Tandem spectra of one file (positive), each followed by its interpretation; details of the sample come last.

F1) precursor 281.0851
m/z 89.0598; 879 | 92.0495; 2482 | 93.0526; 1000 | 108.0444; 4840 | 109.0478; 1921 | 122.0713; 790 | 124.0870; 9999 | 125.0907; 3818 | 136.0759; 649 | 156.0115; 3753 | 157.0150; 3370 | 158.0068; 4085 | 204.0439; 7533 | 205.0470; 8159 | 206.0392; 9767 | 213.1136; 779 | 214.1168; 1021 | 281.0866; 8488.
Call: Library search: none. No confident formula. Low-mass fragments fit 124.0870 C6H10N3+, 122.0713 C6H8N3+, 89.0598 C4H9O2+. Observed at 133 s.

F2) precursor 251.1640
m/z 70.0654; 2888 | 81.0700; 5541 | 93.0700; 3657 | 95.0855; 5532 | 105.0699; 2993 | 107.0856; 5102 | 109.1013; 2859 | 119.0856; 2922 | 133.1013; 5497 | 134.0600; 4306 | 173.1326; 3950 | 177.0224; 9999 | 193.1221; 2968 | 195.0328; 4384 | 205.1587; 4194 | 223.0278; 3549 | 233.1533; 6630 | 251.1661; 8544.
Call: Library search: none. No confident formula. Losses from the precursor: H2O to 233.1533, CH2O2 to 205.1587. Low-mass fragments fit 173.1326 C13H17+, 119.0856 C9H11+, 109.1013 C8H13+, 107.0856 C8H11+, 105.0699 C8H9+, 95.0855 C7H11+, 93.0700 C7H9+, 81.0700 C6H9+, 70.0654 C4H8N+. Commonly read as 70.0654 (proline immonium), though other structures fit. Observed at 135 s.

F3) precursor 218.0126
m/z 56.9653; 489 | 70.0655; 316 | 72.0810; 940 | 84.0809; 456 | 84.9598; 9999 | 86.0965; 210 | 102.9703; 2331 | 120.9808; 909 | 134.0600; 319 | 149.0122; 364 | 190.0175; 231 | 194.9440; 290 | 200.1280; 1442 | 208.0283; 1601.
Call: Reads as inorganic or metal-containing ion. Observed at 137 s.

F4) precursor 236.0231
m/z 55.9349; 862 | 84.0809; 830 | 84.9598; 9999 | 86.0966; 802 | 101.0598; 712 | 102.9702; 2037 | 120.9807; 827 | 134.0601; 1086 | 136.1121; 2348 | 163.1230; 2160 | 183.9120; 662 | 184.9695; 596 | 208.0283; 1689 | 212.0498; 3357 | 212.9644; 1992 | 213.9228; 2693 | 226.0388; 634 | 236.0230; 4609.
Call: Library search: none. No confident formula. Losses from the precursor: CO to 208.0283. Low-mass fragments fit 101.0598 C5H9O2+, 84.0809 C5H10N+. Observed at 138 s.

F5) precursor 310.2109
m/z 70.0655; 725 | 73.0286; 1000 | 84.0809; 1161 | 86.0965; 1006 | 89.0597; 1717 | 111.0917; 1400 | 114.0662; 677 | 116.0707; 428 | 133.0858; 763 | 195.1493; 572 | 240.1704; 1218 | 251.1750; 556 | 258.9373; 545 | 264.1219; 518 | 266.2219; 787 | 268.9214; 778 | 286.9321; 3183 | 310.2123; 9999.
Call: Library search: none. No confident formula. Losses from the precursor: CO2 to 266.2219. Low-mass fragments fit 116.0707 C5H10NO2+, 114.0662 C4H8N3O+, 111.0917 C6H11N2+, 89.0597 C4H9O2+, 86.0965 C5H12N+, 84.0809 C5H10N+, 73.0286 C3H5O2+, 70.0655 C4H8N+. Commonly read as 89.0597 (polyethylene glycol unit), 86.0965 (leucine or isoleucine immonium), 84.0809 (lysine or pipecolate immonium), though other structures fit. Observed at 139 s.

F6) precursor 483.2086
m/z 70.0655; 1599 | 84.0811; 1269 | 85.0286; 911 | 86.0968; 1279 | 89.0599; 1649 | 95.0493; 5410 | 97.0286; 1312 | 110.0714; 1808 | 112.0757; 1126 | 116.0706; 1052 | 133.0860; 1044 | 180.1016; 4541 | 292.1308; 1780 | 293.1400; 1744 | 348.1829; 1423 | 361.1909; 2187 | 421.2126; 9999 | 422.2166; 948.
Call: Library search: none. No confident formula. Low-mass fragments fit 116.0706 C5H10NO2+, 112.0757 C6H10NO+, 110.0714 C5H8N3+, 97.0286 C5H5O2+, 95.0493 C6H7O+, 89.0599 C4H9O2+, 86.0968 C5H12N+, 85.0286 C4H5O2+, 84.0811 C5H10N+, 70.0655 C4H8N+. Commonly read as 110.0714 (histidine immonium), 89.0599 (polyethylene glycol unit), 70.0655 (proline immonium), though other structures fit. Observed at 143 s.

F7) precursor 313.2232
m/z 70.0645; 441 C4H8N+ | 72.0800; 269 C4H10N+ | 84.0798; 2135 C5H10N+ | 84.9587; 243 | 86.0954; 540 C5H12N+ | 89.0586; 215 | 114.1278; 1909 C7H16N+ loss of C8H13N3O3 | 116.0704; 246 C5H10NO2+ loss of C10H19N3O | 130.0863; 468 C6H12NO2+ loss of C9H17N3O | 181.0833; 200 | 184.1445; 2029 C9H18N3O+ loss of C6H11NO2 | 248.9012; 299 | 250.1915; 4880 C14H24N3O+ loss of CH5NO2 | 251.1947; 356 | 268.2018; 5473 C14H26N3O2+ loss of CH3NO | 269.2040; 394 | 285.0990; 198 | 313.2234; 9999 C15H29N4O3+ (precursor).
Call: Best ion formula, uncertain: C15H29N4O3+. Observed at 151 s.

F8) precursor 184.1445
m/z 55.0547; 148 | 83.0857; 407 C6H11+ loss of C3H7N3O | 84.9598; 933 | 100.1121; 1815 C6H14N+ loss of C3H4N2O | 102.9702; 123 | 113.9637; 220 | 114.1278; 5620 C7H16N+ loss of C2H2N2O | 115.1311; 180 | 143.9969; 168 | 156.1497; 1333 C8H18N3+ loss of CO | 162.0073; 143 | 184.1446; 9999 C9H18N3O+ (precursor).
Call: Best ion formula, uncertain: C9H18N3O+. Observed at 152 s.
Chance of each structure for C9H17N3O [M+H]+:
  CCCCCC1C(=O)N=C(N)N1C (in silico), p=12%
  other, p=88%

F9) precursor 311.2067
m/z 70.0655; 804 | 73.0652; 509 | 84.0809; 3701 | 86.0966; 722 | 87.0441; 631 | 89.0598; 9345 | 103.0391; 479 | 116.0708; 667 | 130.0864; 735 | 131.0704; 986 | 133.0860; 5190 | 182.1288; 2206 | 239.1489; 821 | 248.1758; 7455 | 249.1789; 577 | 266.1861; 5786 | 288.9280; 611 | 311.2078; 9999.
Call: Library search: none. Formula candidates: C15H27N4O3+, score 0.77. Assuming C15H27N4O3+: main product ions: 266.1861 C14H24N3O2+, 248.1758 C14H22N3O+, 182.1288 C9H16N3O+, 131.0704 C6H11O3+, 130.0864 C6H12NO2+, 116.0708 C5H10NO2+, 103.0391 C4H7O3+, 87.0441 C4H7O2+, 86.0966 C5H12N+, 84.0809 C5H10N+, 73.0652 C4H9O+, 70.0655 C4H8N+. Losses from the precursor: CH3NO to 266.1861. Observed at 158 s.

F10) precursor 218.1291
m/z 56.9652; 637 | 72.0811; 1155 C4H10N+ loss of C8H6N2O | 84.0809; 854 C5H10N+ loss of C7H6N2O | 84.9598; 785 | 91.0542; 984 C7H7+ loss of C5H9N3O | 117.0698; 710 C9H9+ loss of C3H7N3O | 134.0965; 2218 C9H12N+ loss of C3H4N2O | 148.1122; 5585 C10H14N+ loss of C2H2N2O | 149.0123; 653 | 155.0706; 820 | 171.0918; 742 C11H11N2+ loss of CH5NO | 173.0813; 810 | 175.0867; 974 C10H11N2O+ loss of C2H5N | 191.0704; 676 | 199.0865; 3759 | 200.0900; 1113 | 200.1281; 2042 | 218.1288; 9999 C12H16N3O+ (precursor).
Call: Best ion formula, uncertain: C12H16N3O+. The call may need more than this one scan. Observed at 160 s.

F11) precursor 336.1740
m/z 70.0654; 3679 C4H8N+ | 72.0811; 2417 C4H10N+ | 84.0809; 3820 C5H10N+ | 86.0965; 2734 C5H12N+ | 98.0964; 6015 C6H12N+ | 120.0807; 2423 C8H10N+ | 124.0757; 2673 C7H10NO+ | 138.0911; 1622 C8H12NO+ loss of C9H14N2OS | 159.0919; 3344 C10H11N2+ loss of C7H15NO2S | 170.0605; 2484 C11H8NO+ loss of C6H18N2OS | 178.1225; 3293 C11H16NO+ loss of C6H10N2OS | 208.0971; 1390 | 236.0909; 1932 | 290.8957; 1443 | 294.9180; 4655 | 308.9081; 1557 | 319.1097; 1503 | 336.1746; 9999 C17H26N3O2S+ (precursor).
Call: [M+H]+ of C17H25N3O2S; best candidate, uncertain: naratriptan, CNS(=O)(=O)CCc1ccc2[nH]cc(C3CCN(C)CC3)c2c1. Observed at 161 s.
Chance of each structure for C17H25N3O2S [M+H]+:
  naratriptan, CNS(=O)(=O)CCc1ccc2[nH]cc(C3CCN(C)CC3)c2c1, p=56%
  other, p=44%

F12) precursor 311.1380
m/z 70.0655; 260 | 84.0809; 396 | 86.0965; 264 | 89.0598; 411 | 107.0492; 3051 C7H7O+ | 124.0759; 403 C7H10NO+ loss of C11H9NO2 | 130.0652; 9999 C9H8N+ loss of C9H11NO3 | 131.0687; 362 | 146.0602; 768 C9H8NO+ loss of C9H11NO2 | 188.0707; 3557 C11H10NO2+ loss of C7H9NO | 200.0707; 491 C12H10NO2+ loss of C6H9NO | 205.0974; 1112 C11H13N2O2+ loss of C7H6O | 206.0970; 259 | 234.0915; 1988 C16H12NO+ loss of C2H7NO2 | 248.1061; 395 | 288.9280; 291 | 294.1122; 2998 C18H16NO3+ loss of NH3 | 295.1157; 275.
Call: Tentatively O=C(O)C(Cc1c[nH]c2ccccc12)NCc1ccc(O)cc1 or a related isomer (C18H18N2O3, [M+H]+). Observed at 166 s.
Chance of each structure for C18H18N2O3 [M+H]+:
  O=C(O)C(Cc1c[nH]c2ccccc12)NCc1ccc(O)cc1, p=31%
  other, p=69%

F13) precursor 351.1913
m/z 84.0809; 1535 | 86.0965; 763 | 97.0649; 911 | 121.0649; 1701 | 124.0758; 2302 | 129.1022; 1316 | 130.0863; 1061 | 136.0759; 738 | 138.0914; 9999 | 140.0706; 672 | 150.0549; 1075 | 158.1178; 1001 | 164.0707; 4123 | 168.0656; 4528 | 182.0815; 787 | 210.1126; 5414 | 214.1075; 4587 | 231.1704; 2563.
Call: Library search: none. Formula candidates: C18H27N2O5+, score 0.73. Top candidate: [M+H]+ of C18H26N2O5. Assuming C18H27N2O5+: fragment formulas: 231.1704 C11H23N2O3+, 214.1075 C10H16NO4+, 210.1126 C11H16NO3+, 182.0815 C9H12NO3+, 168.0656 C8H10NO3+, 164.0707 C9H10NO2+, 158.1178 C8H16NO2+, 150.0549 C8H8NO2+, 140.0706 C7H10NO2+, 138.0914 C8H12NO+, 136.0759 C8H10NO+, 130.0863 C6H12NO2+, 129.1022 C6H13N2O+, 124.0758 C7H10NO+, 121.0649 C8H9O+, 97.0649 C6H9O+, 86.0965 C5H12N+, 84.0809 C5H10N+. Observed at 167 s.

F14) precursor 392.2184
m/z 69.0702; 318 | 70.0654; 532 C4H8N+ | 86.0600; 457 C4H8NO+ | 86.0965; 1756 C5H12N+ | 88.0757; 3415 C4H10NO+ | 98.0964; 4719 C6H12N+ | 120.0807; 788 C8H10N+ | 142.1227; 452 C8H16NO+ | 149.0233; 751 C8H5O3+ | 155.1178; 965 C8H15N2O+ | 166.0862; 832 C9H12NO2+ | 171.1491; 1835 C9H19N2O+ | 181.1334; 350 | 183.1128; 353 | 199.1440; 9999 C10H19N2O2+ loss of C10H11NO3 | 200.1474; 412 | 227.1390; 1723 C11H19N2O3+ loss of C9H11NO2 | 268.1411; 287.
Call: Best ion formula, uncertain: C20H30N3O5+. Observed at 171 s.

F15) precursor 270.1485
m/z 55.0547; 901 C4H7+ | 59.0496; 163 | 70.0654; 342 C4H8N+ | 83.0492; 358 C5H7O+ loss of C12H13NO | 84.0809; 317 C5H10N+ loss of C12H10O2 | 84.9598; 400 | 86.0964; 285 C5H12N+ loss of C12H8O2 | 101.0597; 1293 C5H9O2+ loss of C12H11N | 105.0700; 168 | 107.0492; 176 | 170.0964; 5864 C12H12N+ loss of C5H8O2 | 171.1001; 377 | 227.1020; 194 | 242.1970; 147 | 248.0220; 159 | 249.1175; 372 | 252.1577; 140 | 270.1483; 9999 C17H20NO2+ (precursor).
Call: Ion C17H20NO2+, likely [M]+ of C17H20NO2; structure open. Observed at 174 s.
Chance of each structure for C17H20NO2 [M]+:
  O=C(O)CCCC[n+]1ccc(Cc2ccccc2)cc1 (in silico), p=9%
  O=C(O)CCCC[n+]1cccc(Cc2ccccc2)c1 (in silico), p=8%
  other, p=83%

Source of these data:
Source: Homo sapiens
MS platform: Q Exactive
Study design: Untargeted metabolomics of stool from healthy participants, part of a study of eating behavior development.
This injection: extract: ethanol-water (9:1); material: stool; method: C18 RP-UHPLC, Q Exactive, positive mode; clinical group: healthy
Project: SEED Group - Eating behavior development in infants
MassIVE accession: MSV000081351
